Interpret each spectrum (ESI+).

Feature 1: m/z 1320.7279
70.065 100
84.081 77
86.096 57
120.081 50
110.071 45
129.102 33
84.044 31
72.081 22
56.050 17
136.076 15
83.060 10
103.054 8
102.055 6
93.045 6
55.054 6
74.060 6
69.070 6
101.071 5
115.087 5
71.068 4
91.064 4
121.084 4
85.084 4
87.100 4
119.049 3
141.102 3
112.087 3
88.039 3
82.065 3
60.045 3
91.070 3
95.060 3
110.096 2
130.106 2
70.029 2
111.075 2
Low-mass fragments fit 136.076 C8H10NO+, 129.102 C6H13N2O+, 120.081 C8H10N+, 115.087 C5H11N2O+, 110.071 C5H8N3+, 103.054 C8H7+, 102.055 C4H8NO2+, 101.071 C4H9N2O+, 93.045 C5H5N2+, 86.096 C5H12N+, 84.081 C5H10N+, 84.044 C4H6NO+, 83.060 C4H7N2+, 74.060 C3H8NO+, 72.081 C4H10N+, 70.065 C4H8N+, 69.070 C5H9+, 56.050 C3H6N+, 55.054 C4H7+. Formula: undetermined. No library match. Observed at 5.4 min.

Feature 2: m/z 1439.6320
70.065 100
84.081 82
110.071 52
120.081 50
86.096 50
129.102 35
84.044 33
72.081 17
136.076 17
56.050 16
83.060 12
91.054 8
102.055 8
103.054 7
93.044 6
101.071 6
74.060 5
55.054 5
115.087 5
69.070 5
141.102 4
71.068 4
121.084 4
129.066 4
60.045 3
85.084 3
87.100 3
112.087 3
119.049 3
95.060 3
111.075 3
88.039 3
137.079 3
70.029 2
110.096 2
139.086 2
Low-mass fragments fit 136.076 C8H10NO+, 129.102 C6H13N2O+, 120.081 C8H10N+, 115.087 C5H11N2O+, 110.071 C5H8N3+, 103.054 C8H7+, 102.055 C4H8NO2+, 101.071 C4H9N2O+, 93.044 C5H5N2+, 91.054 C7H7+, 86.096 C5H12N+, 84.081 C5H10N+, 84.044 C4H6NO+, 83.060 C4H7N2+, 74.060 C3H8NO+, 72.081 C4H10N+, 70.065 C4H8N+, 56.050 C3H6N+, 55.054 C4H7+. Formula: undetermined. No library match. Observed at 5.4 min.

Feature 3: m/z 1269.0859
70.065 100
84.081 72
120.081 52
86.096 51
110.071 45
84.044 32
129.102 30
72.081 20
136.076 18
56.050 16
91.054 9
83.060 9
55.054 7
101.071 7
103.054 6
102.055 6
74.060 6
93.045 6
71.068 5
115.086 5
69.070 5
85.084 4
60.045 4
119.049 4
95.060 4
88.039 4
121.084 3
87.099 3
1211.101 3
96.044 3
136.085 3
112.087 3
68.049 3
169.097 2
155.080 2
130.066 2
Low-mass fragments fit 136.076 C8H10NO+, 129.102 C6H13N2O+, 120.081 C8H10N+, 115.086 C5H11N2O+, 110.071 C5H8N3+, 103.054 C8H7+, 102.055 C4H8NO2+, 101.071 C4H9N2O+, 93.045 C5H5N2+, 91.054 C7H7+, 86.096 C5H12N+, 84.081 C5H10N+, 84.044 C4H6NO+, 83.060 C4H7N2+, 74.060 C3H8NO+, 72.081 C4H10N+, 70.065 C4H8N+, 69.070 C5H9+, 56.050 C3H6N+, 55.054 C4H7+. Formula: undetermined. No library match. Observed at 5.4 min.

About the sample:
Organism: Mus musculus
Acquired on: Q Exactive
Sample: material: blood serum; extract: 70% methanol
Data set: BAAT knockout mouse metabolome
Keywords: Mouse, bile acid, BAAT
